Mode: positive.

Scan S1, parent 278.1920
84.081 1
91.053 6 C7H7+
105.069 12 C8H9+
117.069 11 C9H9+
118.071 1
129.066 2
149.021 2
155.085 5 C12H11+
178.072 1
179.082 2
191.085 6 C15H11+
192.092 2
205.101 3 C16H13+
207.114 1
218.109 2
233.132 31 C18H17+
234.134 7
278.189 100 C20H24N+ precursor
Ion formula probably C20H24N+. A better scan would help confirm this. It comes off at 29 s.

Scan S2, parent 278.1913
80.946 1
84.080 1 C5H10N+
91.055 10 C7H7+
105.070 8 C8H9+
117.044 1
117.069 9 C9H9+
129.070 1 C10H9+
149.022 2
155.089 4
179.086 1 C14H11+
180.086 1
191.086 6 C15H11+
204.094 2
205.101 2 C16H13+
218.107 2
233.132 25 C18H17+
234.132 3
278.189 100 C20H24N+ precursor
Ion formula probably C20H24N+. A better scan would help confirm this. It comes off at 79 s.

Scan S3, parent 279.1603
117.070 3
149.022 100 C8H5O3+
150.025 11
167.035 4
223.096 3
233.131 4
[M+H]+ of C16H22O4; a weak lead is Dibutyl phthalate, CCCCOC(=O)c1ccccc1C(=O)OCCCC or something close to it. It comes off at 277 s.
Structure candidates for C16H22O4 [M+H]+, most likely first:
Dibutyl phthalate, CCCCOC(=O)c1ccccc1C(=O)OCCCC (51%)
Diisobutyl phthalate, CC(C)COC(=O)c1ccccc1C(=O)OCC(C)C (15%)
MEHP, CCCCC(CC)COC(=O)c1ccccc1C(=O)O (3%)
none of these (31%)

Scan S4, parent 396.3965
95.088 3
97.100 2
109.099 2
111.117 5 C8H15+
170.153 2
184.169 2
268.266 3
303.303 5 C22H39+
321.314 14 C22H41O+
338.340 100 C22H44NO+
339.342 20
379.247 2
Ion formula probably C24H50N3O+. This ion alone may not settle the call. It comes off at 767 s.

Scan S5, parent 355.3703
83.084 3
95.086 3
97.100 4 C7H13+
100.074 3
111.117 4
114.091 3
128.107 3
135.116 4
142.123 3
149.132 3
226.215 3
268.264 2
303.302 9
321.313 20
322.317 5
338.339 100 C22H44NO+
339.343 28
340.349 2
Ion formula probably C22H47N2O+. It comes off at 770 s.

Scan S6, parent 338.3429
81.071 6 C6H9+
83.085 5 C6H11+
95.084 5 C7H11+
97.103 5
109.099 6
111.117 5 C8H15+
135.117 6 C10H15+
142.124 6 C8H16NO+
149.131 6 C11H17+
156.135 6
163.145 5
170.155 7 C10H20NO+
212.202 5 C13H26NO+
303.303 15 C22H39+
321.314 27 C22H41O+
321.350 5
322.317 6
338.341 100 C22H44NO+ precursor
Tentatively the lipid FA 22:1 amide (C22H43NO, [M+H]+). It comes off at 776 s.

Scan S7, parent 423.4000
109.101 28 C8H13+
121.100 10 C9H13+
123.115 18 C9H15+
135.117 13 C10H15+
147.116 11 C11H15+
149.132 29 C11H17+
163.147 22 C12H19+
177.162 22 C13H21+
189.162 11 C14H21+
191.179 16 C14H23+
203.179 28 C15H23+
205.196 18 C15H25+
217.193 27 C16H25+
219.211 25 C16H27+
233.224 10 C17H29+
299.275 12 C22H35+
339.302 14 C25H39+
423.396 100 C31H51+ precursor
Ion formula probably C31H51+. It comes off at 951 s.

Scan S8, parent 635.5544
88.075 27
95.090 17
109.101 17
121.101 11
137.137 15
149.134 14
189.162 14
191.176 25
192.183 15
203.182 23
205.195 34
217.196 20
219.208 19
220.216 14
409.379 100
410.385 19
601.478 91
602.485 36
Low-mass fragments fit 149.134 C11H17+, 88.075 C4H10NO+. It comes off at 1037 s.

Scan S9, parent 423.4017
81.071 12 C6H9+
95.085 23 C7H11+
109.100 17 C8H13+
121.102 16 C9H13+
147.117 12 C11H15+
149.131 38 C11H17+
163.148 22 C12H19+
177.165 11 C13H21+
191.178 14 C14H23+
203.178 26 C15H23+
205.194 28 C15H25+
217.195 17 C16H25+
219.210 18 C16H27+
231.210 14 C17H27+
245.226 13 C18H29+
299.271 15 C22H35+
339.305 12 C25H39+
423.397 100 C31H51+ precursor
Ion formula probably C31H51+. It comes off at 1039 s.

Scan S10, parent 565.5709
209.050 4
281.294 23 C18H37N2+
282.279 24 C18H36NO+
283.278 3
299.305 36 C18H39N2O+
300.309 10
309.325 21 C20H41N2+
310.309 22 C20H40NO+
311.315 4
327.337 36 C20H43N2O+
328.338 8
397.385 5
529.428 4
547.439 29
547.538 3
548.440 17
549.441 7
565.566 100 C36H73N2O2+ precursor
[M+H]+ of C36H72N2O2; a weak lead is N-[2-(hexadecanoylamino)ethyl]octadecanamide, CCCCCCCCCCCCCCCCCC(=O)NCCNC(=O)CCCCCCCCCCCCCCC or something close to it. It comes off at 1063 s.
Structure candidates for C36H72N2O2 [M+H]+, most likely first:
N-[2-(hexadecanoylamino)ethyl]octadecanamide, CCCCCCCCCCCCCCCCCC(=O)NCCNC(=O)CCCCCCCCCCCCCCC (44%)
none of these (56%)

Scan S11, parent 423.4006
95.085 15 C7H11+
109.100 24 C8H13+
121.100 18 C9H13+
123.115 16
135.116 19 C10H15+
137.131 11 C10H17+
149.131 28 C11H17+
161.132 12 C12H17+
163.146 25
177.162 10 C13H21+
191.177 25 C14H23+
203.179 26 C15H23+
205.193 49 C15H25+
217.194 32 C16H25+
219.207 20
231.208 25 C17H27+
245.224 14 C18H29+
423.397 100 C31H51+ precursor
Ion formula probably C31H51+. A better scan would help confirm this. It comes off at 1091 s.

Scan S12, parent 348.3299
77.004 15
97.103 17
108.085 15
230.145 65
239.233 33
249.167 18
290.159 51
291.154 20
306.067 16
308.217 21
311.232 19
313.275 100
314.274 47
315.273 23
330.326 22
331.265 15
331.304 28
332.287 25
Mass differences fit NH3 to 331.304. It comes off at 1095 s.

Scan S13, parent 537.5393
281.294 34 C18H37N2+
282.280 33 C18H36NO+
283.281 5
299.305 57 C18H39N2O+
300.307 11
519.519 1
537.534 100 C34H69N2O2+ precursor
[M+H]+ of C34H68N2O2; a weak lead is N-[2-(hexadecanoylamino)ethyl]hexadecanamide, CCCCCCCCCCCCCCCC(=O)NCCNC(=O)CCCCCCCCCCCCCCC or something close to it. It comes off at 1103 s.
Structure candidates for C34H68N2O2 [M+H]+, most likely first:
N-[2-(hexadecanoylamino)ethyl]hexadecanamide, CCCCCCCCCCCCCCCC(=O)NCCNC(=O)CCCCCCCCCCCCCCC (66%)
none of these (34%)

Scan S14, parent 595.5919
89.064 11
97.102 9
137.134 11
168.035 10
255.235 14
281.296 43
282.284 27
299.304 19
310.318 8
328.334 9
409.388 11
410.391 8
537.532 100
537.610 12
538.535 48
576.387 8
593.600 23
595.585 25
Low-mass fragments fit 137.134 C10H17+, 97.102 C7H13+. Tentative formulas, best first: C41H75N2+ 0.10. It comes off at 1103 s.

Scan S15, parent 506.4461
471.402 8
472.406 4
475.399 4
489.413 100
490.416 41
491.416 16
Tentative formulas, best first: C28H60NO6+ 0.18. It comes off at 1109 s.

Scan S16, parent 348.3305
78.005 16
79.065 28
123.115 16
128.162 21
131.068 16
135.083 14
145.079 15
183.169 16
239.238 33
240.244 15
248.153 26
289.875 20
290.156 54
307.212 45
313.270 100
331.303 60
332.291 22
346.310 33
Mass differences fit NH3 to 331.303. It comes off at 1127 s.

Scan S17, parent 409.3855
95.085 14 C7H11+
109.100 19 C8H13+
121.100 8 C9H13+
123.115 12 C9H15+
135.116 9 C10H15+
137.132 14 C10H17+
149.132 28 C11H17+
163.147 17 C12H19+
177.163 9 C13H21+
189.164 9 C14H21+
191.179 50 C14H23+
192.183 6
203.179 17 C15H23+
205.194 38 C15H25+
206.197 6
217.196 13 C16H25+
219.209 23 C16H27+
409.381 100 C30H49+ precursor
Ion formula probably C30H49+. A better scan would help confirm this. It comes off at 1130 s.

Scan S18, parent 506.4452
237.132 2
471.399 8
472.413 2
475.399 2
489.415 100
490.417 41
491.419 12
Mass differences fit NH3 to 489.415. Tentative formulas, best first: C28H60NO6+ 0.42. It comes off at 1138 s.

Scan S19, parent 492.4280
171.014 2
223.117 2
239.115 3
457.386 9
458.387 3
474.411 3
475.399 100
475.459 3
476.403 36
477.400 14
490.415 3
Mass differences fit NH3 to 475.399. Tentative formulas, best first: C27H58NO6+ 0.59. The first would be C27H54O6 as [M+NH4]+. Under C27H58NO6+: fragment formulas: 475.399 C27H55O6+, 457.386 C27H53O5+. It comes off at 1152 s.

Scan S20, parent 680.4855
191.178 9 C14H23+
217.195 2
409.381 11 C30H49+
410.389 3
425.375 5 C30H49O+
495.260 3
551.326 8 C34H48O4P+
552.332 3
607.388 31 C38H56O4P+
608.391 11
609.395 2
663.452 100 C42H64O4P+
664.453 46
665.458 9
Ion formula probably C42H67NO4P+. It comes off at 1160 s.

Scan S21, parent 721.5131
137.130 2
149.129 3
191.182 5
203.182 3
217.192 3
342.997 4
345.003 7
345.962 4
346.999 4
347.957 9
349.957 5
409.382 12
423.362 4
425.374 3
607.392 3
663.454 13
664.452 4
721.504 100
Unknown. It comes off at 1161 s.

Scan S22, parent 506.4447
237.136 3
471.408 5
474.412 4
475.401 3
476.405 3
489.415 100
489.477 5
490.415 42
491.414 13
Mass differences fit NH3 to 489.415. Tentative formulas, best first: C28H60NO6+ 0.48. It comes off at 1161 s.

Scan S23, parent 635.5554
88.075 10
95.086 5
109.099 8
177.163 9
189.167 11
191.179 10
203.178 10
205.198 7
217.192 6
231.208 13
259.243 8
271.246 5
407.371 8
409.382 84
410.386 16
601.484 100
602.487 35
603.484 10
Low-mass fragments fit 95.086 C7H11+, 88.075 C4H10NO+. It comes off at 1191 s.

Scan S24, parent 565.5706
209.048 7
281.294 25 C18H37N2+
282.276 25 C18H36NO+
283.283 6
293.140 7
295.150 3
299.305 49 C18H39N2O+
300.307 11
309.325 30 C20H41N2+
310.311 27 C20H40NO+
311.319 5
327.335 46 C20H43N2O+
328.340 11
529.433 4
547.438 62
548.439 26
549.438 11
565.564 100 C36H73N2O2+ precursor
Ion formula C36H73N2O2+; adduct and structure open. It comes off at 1193 s.

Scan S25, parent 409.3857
95.085 14 C7H11+
109.101 18 C8H13+
121.102 6 C9H13+
123.116 14 C9H15+
135.116 8 C10H15+
137.132 17 C10H17+
149.132 23 C11H17+
163.147 12 C12H19+
177.162 13 C13H21+
191.179 36 C14H23+
203.178 15 C15H23+
205.195 23 C15H25+
217.194 12 C16H25+
219.211 19 C16H27+
231.209 16 C17H27+
259.240 11 C19H31+
271.241 6 C20H31+
409.381 100 C30H49+ precursor
Ion formula C30H49+; adduct and structure open. A better scan would help confirm this. It comes off at 1200 s.

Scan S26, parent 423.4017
95.086 17 C7H11+
109.102 24 C8H13+
123.117 22 C9H15+
135.118 15 C10H15+
147.118 9 C11H15+
149.134 28 C11H17+
163.150 25
177.165 12 C13H21+
191.181 20
203.181 26 C15H23+
205.195 35 C15H25+
217.196 26 C16H25+
219.212 27 C16H27+
231.213 13 C17H27+
245.229 9
299.276 10 C22H35+
339.309 9
423.401 100 C31H51+ precursor
Ion formula probably C31H51+. It comes off at 1202 s.

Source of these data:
Acquired on: Maxis II q-TOF
Study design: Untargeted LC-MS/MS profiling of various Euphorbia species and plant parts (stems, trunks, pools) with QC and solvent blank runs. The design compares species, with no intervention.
Run type: blank
Dataset: Various plant parts
MassIVE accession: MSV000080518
